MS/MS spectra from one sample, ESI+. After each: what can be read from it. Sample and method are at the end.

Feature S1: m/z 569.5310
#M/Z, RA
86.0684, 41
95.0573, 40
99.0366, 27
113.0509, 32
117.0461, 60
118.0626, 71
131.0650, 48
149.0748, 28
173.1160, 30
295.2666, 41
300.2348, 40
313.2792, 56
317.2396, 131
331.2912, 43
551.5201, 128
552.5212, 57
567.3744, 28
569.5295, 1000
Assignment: Neutral losses: H2O to 551.5201. Formula: undetermined. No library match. RT 375 s.

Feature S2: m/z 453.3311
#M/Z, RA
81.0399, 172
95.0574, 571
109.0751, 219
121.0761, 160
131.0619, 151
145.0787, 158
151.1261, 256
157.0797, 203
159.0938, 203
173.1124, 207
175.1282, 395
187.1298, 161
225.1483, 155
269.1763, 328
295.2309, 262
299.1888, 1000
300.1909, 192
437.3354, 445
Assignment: Low-mass fragments fit 121.0761 C7H9N2+. Formula: undetermined. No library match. RT 375 s.

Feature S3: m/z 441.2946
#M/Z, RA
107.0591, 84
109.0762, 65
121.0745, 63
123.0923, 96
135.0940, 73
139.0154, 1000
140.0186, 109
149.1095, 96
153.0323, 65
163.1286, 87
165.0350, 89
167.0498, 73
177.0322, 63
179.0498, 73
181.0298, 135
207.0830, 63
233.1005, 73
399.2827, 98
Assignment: Low-mass fragments fit 123.0923 C7H11N2+, 109.0762 C6H9N2+. Formula: undetermined. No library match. RT 376 s.

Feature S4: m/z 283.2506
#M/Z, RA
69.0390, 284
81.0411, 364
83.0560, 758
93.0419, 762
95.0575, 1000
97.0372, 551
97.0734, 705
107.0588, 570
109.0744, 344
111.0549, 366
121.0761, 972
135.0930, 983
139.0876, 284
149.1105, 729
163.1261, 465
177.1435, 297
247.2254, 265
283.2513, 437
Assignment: Low-mass fragments fit 111.0549 C5H7N2O+. Formula: undetermined. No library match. RT 378 s.

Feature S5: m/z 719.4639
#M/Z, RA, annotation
95.0569, 58, 
120.9409, 198, 
121.0771, 37, 
123.0917, 66, 
149.1093, 36, 
175.1289, 74, 
203.1635, 44, C11H23O3+
263.2228, 104, C14H31O4+
439.2147, 77, 
575.5029, 95, 
576.5068, 42, 
599.5033, 616, C37H68NaO4+ (loss of C2HO4P)
600.5057, 301, 
601.5125, 118, 
621.4844, 1000, C39H66NaO4+ (loss of H3PO4)
622.4904, 373, 
623.4887, 60, 
719.4651, 346, precursor
Assignment: A weak lead: PA 36:4, C39H69O8P, [M+Na]+. RT 382 s.

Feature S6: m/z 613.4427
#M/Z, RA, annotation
86.0696, 75, 
139.0513, 54, 
223.0462, 54, 
283.2491, 61, 
284.0481, 53, 
284.2570, 73, 
302.1281, 1000, 
303.1341, 138, 
317.1955, 212, C16H29O6+
319.2219, 84, 
335.2132, 141, 
341.1444, 59, 
355.0606, 138, 
359.0208, 54, 
529.3666, 51, 
611.4247, 69, 
611.4943, 48, 
613.4452, 688, precursor
Assignment: C36H62NaO6+; most likely C36H62O6 as [M+Na]+. No structure assigned. A better scan would help confirm this. RT 390 s.

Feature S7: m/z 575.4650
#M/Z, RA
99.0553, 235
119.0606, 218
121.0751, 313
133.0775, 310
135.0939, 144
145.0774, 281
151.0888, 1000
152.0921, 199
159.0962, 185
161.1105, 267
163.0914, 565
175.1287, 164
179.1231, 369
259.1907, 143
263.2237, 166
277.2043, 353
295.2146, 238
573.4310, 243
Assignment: Low-mass fragments fit 119.0606 C7H7N2+, 99.0553 C4H7N2O+. Formula: undetermined. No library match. RT 394 s.

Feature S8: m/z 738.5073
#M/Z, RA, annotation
120.9406, 312, 
145.9730, 64, 
163.9870, 1000, 
263.2228, 53, C14H31O4+
439.2145, 89, 
461.2013, 258, 
575.5039, 479, 
576.5056, 200, 
577.5095, 71, 
597.4839, 627, C37H66NaO4+ (loss of C2H8NO4P)
598.4880, 236, 
599.4996, 270, C37H68NaO4+ (loss of C2H6NO4P)
600.5082, 97, 
601.5158, 198, C37H70NaO4+ (loss of C2H4NO4P)
695.4633, 352, C37H69NaO8P+ (loss of C2H5N)
696.4670, 157, 
736.5352, 637, 
738.5065, 548, precursor
Assignment: A weak lead: PE 34:2, C39H74NO8P, [M+Na]+. RT 414 s.

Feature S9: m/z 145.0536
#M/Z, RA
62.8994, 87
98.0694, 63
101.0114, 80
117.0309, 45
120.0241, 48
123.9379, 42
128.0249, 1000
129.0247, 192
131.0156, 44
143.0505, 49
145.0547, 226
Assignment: Best ion formula, uncertain: C6H10ClN2+. A better scan would help confirm this. RT 417 s.

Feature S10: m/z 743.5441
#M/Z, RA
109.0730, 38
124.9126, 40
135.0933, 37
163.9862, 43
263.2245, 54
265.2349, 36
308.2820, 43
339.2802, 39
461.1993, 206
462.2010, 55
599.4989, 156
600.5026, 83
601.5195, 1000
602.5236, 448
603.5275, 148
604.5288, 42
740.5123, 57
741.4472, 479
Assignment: The ion is C41H77NO8P+. What was isolated is the M+1 isotope of that ion. RT 424 s.

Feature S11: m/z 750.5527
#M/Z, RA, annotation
86.0677, 6, 
320.2468, 5, 
496.3225, 11, C25H47NNaO7+
750.5521, 1000, precursor
Assignment: C41H77NNaO9+; most likely C41H77NO9 as [M+Na]+. No structure assigned. A better scan would help confirm this. RT 425 s.

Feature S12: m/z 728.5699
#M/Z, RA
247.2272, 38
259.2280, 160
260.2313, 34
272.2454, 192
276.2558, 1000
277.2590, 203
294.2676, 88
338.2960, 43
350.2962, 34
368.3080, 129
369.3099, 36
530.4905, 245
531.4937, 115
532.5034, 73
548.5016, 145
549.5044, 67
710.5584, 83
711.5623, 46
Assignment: Best ion formula, uncertain: C41H78NO9+. A better scan would help confirm this. RT 426 s.

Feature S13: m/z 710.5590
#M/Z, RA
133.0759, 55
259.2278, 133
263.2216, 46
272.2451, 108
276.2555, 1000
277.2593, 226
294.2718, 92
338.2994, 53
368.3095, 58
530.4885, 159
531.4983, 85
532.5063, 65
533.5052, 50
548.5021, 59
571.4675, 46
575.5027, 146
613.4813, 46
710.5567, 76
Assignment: Best ion formula, uncertain: C41H76NO8+. A better scan would help confirm this. RT 427 s.

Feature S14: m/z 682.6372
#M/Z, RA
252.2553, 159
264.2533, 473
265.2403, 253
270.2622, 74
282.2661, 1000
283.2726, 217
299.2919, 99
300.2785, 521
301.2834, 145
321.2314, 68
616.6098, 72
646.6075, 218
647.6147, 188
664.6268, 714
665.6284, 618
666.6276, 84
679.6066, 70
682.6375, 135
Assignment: Best ion formula, uncertain: C42H84NO5+. RT 435 s.

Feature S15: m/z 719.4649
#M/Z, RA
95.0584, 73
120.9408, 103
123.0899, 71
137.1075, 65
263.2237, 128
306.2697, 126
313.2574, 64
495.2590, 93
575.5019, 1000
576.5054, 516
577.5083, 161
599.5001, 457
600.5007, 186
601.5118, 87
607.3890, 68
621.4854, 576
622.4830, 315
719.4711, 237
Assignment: Best ion formula, uncertain: C39H69NaO8P+. A better scan would help confirm this. RT 448 s.

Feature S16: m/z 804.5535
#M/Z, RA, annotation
86.0667, 89, 
105.0425, 48, 
146.9590, 1000, 
465.2288, 88, 
575.5003, 69, 
599.5010, 294, 
600.5082, 176, 
601.5122, 54, 
621.4870, 983, 
622.4867, 495, 
623.4943, 93, 
745.4827, 581, 
746.4822, 341, C41H72NaO8P+•
747.4967, 92, 
801.5865, 79, 
802.5839, 48, 
802.6551, 49, 
804.5547, 776, precursor
Assignment: Best ion formula, uncertain: C44H80NNaO8P+. A better scan would help confirm this. RT 451 s.

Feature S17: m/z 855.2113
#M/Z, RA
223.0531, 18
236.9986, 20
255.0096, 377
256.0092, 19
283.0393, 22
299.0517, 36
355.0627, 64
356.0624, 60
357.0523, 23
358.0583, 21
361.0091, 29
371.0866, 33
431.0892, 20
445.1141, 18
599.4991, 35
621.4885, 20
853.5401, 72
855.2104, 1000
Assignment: The ion is C42H40NaO18+. A better scan would help confirm this. RT 461 s.

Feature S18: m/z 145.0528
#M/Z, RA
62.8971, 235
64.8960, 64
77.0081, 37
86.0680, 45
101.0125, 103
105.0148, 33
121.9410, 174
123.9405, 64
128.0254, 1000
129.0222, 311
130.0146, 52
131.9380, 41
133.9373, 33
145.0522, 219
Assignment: Neutral losses: NH3 to 128.0254. Candidate ion formulas, none certain: C6H10ClN2+ 0.16. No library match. RT 492 s.

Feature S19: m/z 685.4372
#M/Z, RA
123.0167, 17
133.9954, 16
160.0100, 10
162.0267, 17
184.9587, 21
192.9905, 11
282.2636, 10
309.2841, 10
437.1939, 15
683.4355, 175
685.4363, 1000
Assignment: Best ion formula, uncertain: C42H63NaO4P+. This ion alone may not settle the call. RT 504 s.

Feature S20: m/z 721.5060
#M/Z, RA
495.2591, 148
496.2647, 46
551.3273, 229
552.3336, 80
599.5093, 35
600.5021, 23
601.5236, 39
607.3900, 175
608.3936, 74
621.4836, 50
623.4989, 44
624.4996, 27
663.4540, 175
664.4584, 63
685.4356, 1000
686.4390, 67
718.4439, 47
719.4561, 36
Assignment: Best ion formula, uncertain: C44H70N2O4P+. This ion alone may not settle the call. Much of the strong signal is not assigned to this ion. RT 509 s.

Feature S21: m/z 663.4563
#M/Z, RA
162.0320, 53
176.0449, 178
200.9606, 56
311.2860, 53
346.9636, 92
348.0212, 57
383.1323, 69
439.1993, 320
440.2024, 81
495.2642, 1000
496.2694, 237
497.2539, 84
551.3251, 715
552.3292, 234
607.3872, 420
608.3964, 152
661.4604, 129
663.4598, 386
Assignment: Best ion formula, uncertain: C42H64O4P+. This ion alone may not settle the call. RT 512 s.

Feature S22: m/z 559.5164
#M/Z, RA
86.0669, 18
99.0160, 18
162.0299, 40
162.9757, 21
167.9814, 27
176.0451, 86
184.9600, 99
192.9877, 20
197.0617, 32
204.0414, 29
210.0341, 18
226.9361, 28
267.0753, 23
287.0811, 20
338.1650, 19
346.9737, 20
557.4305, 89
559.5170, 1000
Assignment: Likely inorganic or metal-containing ion. A better scan would help confirm this. RT 516 s.

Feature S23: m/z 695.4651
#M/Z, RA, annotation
95.0586, 149, 
120.9420, 158, 
158.9408, 79, 
176.0443, 88, 
205.0557, 53, 
216.9066, 69, 
226.9364, 179, 
263.2159, 59, 
433.2341, 60, 
575.5012, 709, C35H68NaO4+ (loss of C2HO4P)
576.5046, 359, 
577.5115, 77, 
597.4825, 1000, C37H66NaO4+ (loss of H3PO4)
598.4894, 391, 
599.4924, 261, 
600.5005, 95, 
693.4650, 103, 
695.4618, 279, precursor
Assignment: Probably PA 34:2, C37H69O8P, as [M+Na]+. RT 549 s.

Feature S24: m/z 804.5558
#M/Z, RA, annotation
86.0670, 65, 
146.9593, 894, 
147.9634, 45, 
200.9313, 40, 
207.9817, 41, 
226.9339, 87, 
263.2215, 46, C14H31O4+
465.2305, 46, 
524.3102, 42, C26H48NNaO6P+
599.5057, 269, 
600.5065, 119, 
621.4849, 1000, 
622.4897, 364, 
623.4922, 125, 
745.4803, 731, C41H71NaO8P+ (loss of C3H9N)
746.4823, 256, 
747.4861, 78, 
804.5524, 882, precursor
Assignment: A weak lead: PC 36:4, C44H80NO8P, [M+Na]+. A better scan would help confirm this. RT 553 s.

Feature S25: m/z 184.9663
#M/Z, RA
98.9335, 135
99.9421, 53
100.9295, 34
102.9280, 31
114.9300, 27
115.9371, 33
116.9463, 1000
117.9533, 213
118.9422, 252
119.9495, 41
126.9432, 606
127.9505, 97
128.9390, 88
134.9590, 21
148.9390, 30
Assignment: Likely inorganic or metal-containing ion. RT 561 s.

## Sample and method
Organism listed for the study: Several mushrooms species
Mass spectrometer: impact HD
This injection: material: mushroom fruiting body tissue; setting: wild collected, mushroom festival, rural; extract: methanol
Title: Mount Pisgah Mushrooms 2019 Samples
Repository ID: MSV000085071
